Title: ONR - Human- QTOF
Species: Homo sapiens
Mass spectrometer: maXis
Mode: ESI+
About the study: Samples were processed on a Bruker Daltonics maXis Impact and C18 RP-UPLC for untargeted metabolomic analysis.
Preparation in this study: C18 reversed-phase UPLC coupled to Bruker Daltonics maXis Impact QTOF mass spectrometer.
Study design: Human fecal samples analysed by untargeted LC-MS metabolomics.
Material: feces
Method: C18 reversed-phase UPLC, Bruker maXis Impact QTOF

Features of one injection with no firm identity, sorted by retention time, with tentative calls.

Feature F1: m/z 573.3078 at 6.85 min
83.087 ... 0.087 <C6H11+>
95.086 ... 0.063 <C7H11+>
125.097 ... 0.038
153.092 ... 0.033
155.009 ... 0.122
171.103 ... 0.078 <C9H15O3+>
221.226 ... 0.034
227.129 ... 0.070 <C12H19O4+>
231.125 ... 0.034
261.042 ... 0.053 <C13H9O6+>
313.275 ... 1.000 <C19H37O3+>
314.279 ... 0.228
369.228 ... 0.046
393.242 ... 0.041 <C19H38O6P+ (loss of C6H12O6)>
401.281 ... 0.038
419.242 ... 0.039
571.299 ... 0.061
571.338 ... 0.064
Call: Probably LPI 16:0, C25H49O12P, as [M+H]+.

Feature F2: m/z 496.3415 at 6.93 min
71.074 ... 0.031
123.081 ... 0.032
123.120 ... 0.031
125.000 ... 0.093 <C2H6O4P+>
157.097 ... 0.032
165.090 ... 0.038
184.074 ... 1.000
185.076 ... 0.120
191.063 ... 0.036
313.273 ... 0.140 <C19H37O3+ (loss of C5H14NO4P)>
377.198 ... 0.041
437.202 ... 0.064
479.333 ... 0.036
493.241 ... 0.032
493.310 ... 0.114
494.316 ... 0.078
496.338 ... 0.063 <C24H51NO7P+ precursor>
Call: Best ion formula, uncertain: C24H51NO7P+. Likely class: Glycerophospholipids.

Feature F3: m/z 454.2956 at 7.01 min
95.086 ... 0.037
155.011 ... 0.042
282.280 ... 0.239 <C18H36NO+ (loss of C3H9O6P)>
283.283 ... 0.037
313.274 ... 1.000 <C19H37O3+ (loss of C2H8NO4P)>
314.279 ... 0.182
Call: Probably LPE 16:0, C21H44NO7P, as [M+H]+.

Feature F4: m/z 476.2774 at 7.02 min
95.087 ... 0.117 <C7H11+>
121.104 ... 0.053
123.043 ... 0.051
161.098 ... 0.065 <C11H13O+>
195.004 ... 0.062
309.172 ... 0.053
313.273 ... 0.335 <C19H37O3+ (loss of C2H7NNaO4P)>
314.277 ... 0.205
353.273 ... 0.127
415.225 ... 0.221 <C19H37NaO6P+ (loss of C2H7NO)>
433.236 ... 1.000 <C19H39NaO7P+ (loss of C2H5N)>
434.240 ... 0.422
473.275 ... 0.156
474.274 ... 0.060
476.272 ... 0.117 <C21H44NNaO7P+ precursor>
Call: Tentatively the lipid LPE 16:0 (C21H44NO7P, [M+Na]+).

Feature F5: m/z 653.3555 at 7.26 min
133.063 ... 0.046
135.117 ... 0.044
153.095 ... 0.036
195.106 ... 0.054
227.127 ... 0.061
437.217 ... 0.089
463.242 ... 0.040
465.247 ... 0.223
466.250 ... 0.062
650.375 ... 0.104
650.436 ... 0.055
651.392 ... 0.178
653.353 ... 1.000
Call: Best ion formula, uncertain: C32H54NaO12+. This ion alone may not settle the call.

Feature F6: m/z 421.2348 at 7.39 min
107.087 ... 0.038 <C8H11+>
146.983 ... 0.506
161.136 ... 0.041
203.045 ... 0.070
221.056 ... 0.214
277.117 ... 0.044 <C10H23NaO5P+ (loss of C8H16O2)>
285.111 ... 0.079 <C10H22O7P+ (loss of C8H17Na)>
319.202 ... 0.072
321.145 ... 0.772 <C12H27NaO6P+ (loss of C6H12O)>
322.155 ... 0.089
337.201 ... 0.134
365.139 ... 0.142
419.184 ... 0.462
419.237 ... 0.082
419.286 ... 0.055
421.235 ... 1.000 <C18H39NaO7P+ precursor>
Call: Tentatively Tri(butoxyethyl)phosphate, CCCCOCCOP(=O)(OCCOCCCC)OCCOCCCC or a related isomer (C18H39O7P, [M+Na]+). A better scan would help confirm this.
Structure candidates for C18H39O7P [M+Na]+, most likely first: Tri(butoxyethyl)phosphate, CCCCOCCOP(=O)(OCCOCCCC)OCCOCCCC (0.40); none of these (0.60)

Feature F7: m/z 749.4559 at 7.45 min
89.061 ... 0.022
121.065 ... 0.009 <C8H9O+>
133.087 ... 0.025
144.078 ... 0.009
165.092 ... 0.008 <C10H13O2+>
177.112 ... 0.021
221.146 ... 0.008
227.128 ... 0.018 <C12H19O4+>
228.133 ... 0.009
247.206 ... 0.013 <C17H27O+>
291.232 ... 0.012 <C19H31O2+>
451.238 ... 0.008 <C24H35O8+>
625.321 ... 0.010 <C32H49O12+ (loss of C9H16)>
683.917 ... 0.009
746.436 ... 0.014
746.951 ... 0.014
747.445 ... 0.021
749.453 ... 1.000 <C41H65O12+ precursor>
Call: Best ion formula, uncertain: C41H65O12+. A better scan would help confirm this.

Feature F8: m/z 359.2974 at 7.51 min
81.071 ... 0.291 <C6H9+>
93.070 ... 0.235 <C7H9+>
95.087 ... 0.570 <C7H11+>
107.086 ... 0.526 <C8H11+>
109.102 ... 0.559 <C8H13+>
121.101 ... 0.673 <C9H13+>
133.101 ... 0.370 <C10H13+>
135.118 ... 1.000 <C10H15+>
147.119 ... 0.372 <C11H15+>
149.133 ... 0.957 <C11H17+>
161.134 ... 0.278 <C12H17+ (loss of C12H22O2)>
163.149 ... 0.549 <C12H19+ (loss of C12H20O2)>
175.151 ... 0.266
177.129 ... 0.305 <C12H17O+ (loss of C12H22O)>
189.166 ... 0.209 <C14H21+ (loss of C10H18O2)>
195.140 ... 0.329 <C12H19O2+ (loss of C12H20)>
203.180 ... 0.209 <C15H23+ (loss of C9H16O2)>
359.297 ... 0.448 <C24H39O2+ precursor>
Call: [M+H-H2O]+ of C24H40O3; best candidate, uncertain: Lithocholic acid, CC(CCC(=O)O)C1CCC2C3CCC4CC(O)CCC4(C)C3CCC12C. Likely class: Steroids and steroid derivatives.
Structure candidates for C24H40O3 [M+H-H2O]+, most likely first: Lithocholic acid, CC(CCC(=O)O)C1CCC2C3CCC4CC(O)CCC4(C)C3CCC12C (0.59); CC(CCC(=O)O)C1CCC2C3CCC4CCCC(O)C4(C)C3CCC12C (0.04); 7alpha-Hydroxy-5beta-cholan-24-oic Acid, CC(CCC(=O)O)C1CCC2C3C(O)CC4CCCCC4(C)C3CCC12C (0.03); none of these (0.34)

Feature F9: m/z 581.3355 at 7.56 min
107.085 ... 0.016
125.097 ... 0.023 <C8H13O+>
127.110 ... 0.014 <C8H15O+>
171.101 ... 0.026
189.116 ... 0.033
211.094 ... 0.106 <C9H16NaO4+>
227.128 ... 0.057
301.143 ... 0.023
371.246 ... 0.060 <C20H35O6+>
372.249 ... 0.020
391.213 ... 0.020 <C20H32NaO6+ (loss of C9H18O4)>
393.227 ... 0.251
394.229 ... 0.063
437.218 ... 0.128 <C21H34NaO8+ (loss of C8H16O2)>
438.224 ... 0.018
551.338 ... 0.015
579.319 ... 0.254
581.334 ... 1.000 <C29H50NaO10+ precursor>
Call: The ion is C29H50NaO10+. Likely class: Glycerolipids.

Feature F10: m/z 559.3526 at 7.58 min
97.102 ... 0.113 <C7H13+>
107.086 ... 0.082 <C8H11+>
125.097 ... 0.450 <C8H13O+>
127.114 ... 0.169 <C8H15O+>
153.091 ... 0.081 <C9H13O2+>
171.102 ... 0.557 <C9H15O3+>
189.113 ... 0.348 <C9H17O4+>
227.129 ... 1.000 <C12H19O4+>
228.131 ... 0.135
245.139 ... 0.086 <C12H21O5+>
371.245 ... 0.679 <C20H35O6+ (loss of C9H16O4)>
372.250 ... 0.110
397.225 ... 0.445 <C21H33O7+ (loss of C8H18O3)>
398.227 ... 0.087
415.236 ... 0.302 <C21H35O8+ (loss of C8H16O2)>
416.237 ... 0.058
541.340 ... 0.212 <C29H49O9+ (loss of H2O)>
542.345 ... 0.073
Call: Best ion formula, uncertain: C29H51O10+.

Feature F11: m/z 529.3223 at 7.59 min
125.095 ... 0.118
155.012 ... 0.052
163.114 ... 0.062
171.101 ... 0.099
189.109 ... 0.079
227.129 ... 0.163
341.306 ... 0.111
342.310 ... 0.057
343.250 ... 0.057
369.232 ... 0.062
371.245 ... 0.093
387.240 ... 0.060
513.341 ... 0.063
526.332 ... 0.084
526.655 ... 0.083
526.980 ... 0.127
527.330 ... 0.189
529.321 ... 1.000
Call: Best ion formula, uncertain: C26H51NaO7P+. This ion alone may not settle the call.

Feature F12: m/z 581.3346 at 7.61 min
125.097 ... 0.042 <C8H13O+>
127.112 ... 0.031 <C8H15O+>
171.106 ... 0.029
181.084 ... 0.013 <C8H14NaO3+>
189.112 ... 0.029 <C9H17O4+>
211.095 ... 0.145
227.129 ... 0.053 <C12H19O4+>
228.131 ... 0.017
249.112 ... 0.019
371.247 ... 0.048 <C20H35O6+>
379.217 ... 0.014
393.229 ... 0.215
394.231 ... 0.069
437.217 ... 0.134 <C21H34NaO8+ (loss of C8H16O2)>
438.222 ... 0.033
578.349 ... 0.014
579.353 ... 0.054
581.333 ... 1.000 <C29H50NaO10+ precursor>
Call: Best ion formula, uncertain: C29H50NaO10+.

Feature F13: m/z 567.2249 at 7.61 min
163.074 ... 0.017
227.130 ... 0.012 <C12H19O4+>
233.078 ... 0.049 <C11H14NaO4+>
347.112 ... 0.183
348.120 ... 0.018
387.155 ... 0.012 <C23H24NaO4+ (loss of C6H12O6)>
445.187 ... 0.179
446.184 ... 0.054
563.870 ... 0.016
564.368 ... 0.080
565.366 ... 0.114
567.224 ... 1.000 <C29H36NaO10+ precursor>
Call: Likely formula C29H36O10 ([M+Na]+, ion C29H36NaO10+). A better scan would help confirm this.

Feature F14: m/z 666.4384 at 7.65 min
184.074 ... 1.000
185.081 ... 0.045 <C9H13O4+>
663.404 ... 0.062
663.461 ... 0.108
664.418 ... 0.032
664.471 ... 0.058
666.430 ... 0.113 <C33H65NO10P+ precursor>
Call: Probably PC 25:1;O2, C33H64NO10P, as [M+H]+.

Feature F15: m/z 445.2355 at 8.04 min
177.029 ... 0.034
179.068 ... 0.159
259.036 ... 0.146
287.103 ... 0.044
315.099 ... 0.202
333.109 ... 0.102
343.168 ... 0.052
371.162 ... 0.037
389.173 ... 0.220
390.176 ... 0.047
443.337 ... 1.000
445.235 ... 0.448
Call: Best ion formula, uncertain: C20H39NaO7P+. A better scan would help confirm this.
